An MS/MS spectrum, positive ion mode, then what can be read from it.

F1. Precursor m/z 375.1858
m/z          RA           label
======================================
86.096       2666         C5H12N+
114.065      2805         C4H8N3O+
132.101      7192         C6H14NO2+
197.128      2944         C10H17N2O2+
215.139      5527
216.097      2749         C8H14N3O4+
244.093      4307         C11H16O6+•
245.074      2749
373.199      2944
375.187      10000        C15H27N4O7+ (precursor)
Result: Best ion formula, uncertain: C15H27N4O7+. Elutes at 78 s.
Possible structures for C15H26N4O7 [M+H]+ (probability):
  Asn-Glu-Ile, CCC(C)C(NC(=O)C(CCC(=O)O)NC(=O)C(N)CC(N)=O)C(=O)O: 14%
  Leu-Glu-Asn, CC(C)CC(N)C(=O)NC(CCC(=O)O)C(=O)NC(CC(N)=O)C(=O)O: 6%
  none of these: 80%

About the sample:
Organism or sample type: Mus musculus
Instrument: maXis
Sample metadata: treatment: control with PIC; material: feces
Data set: CalTech murine model autism study
Repository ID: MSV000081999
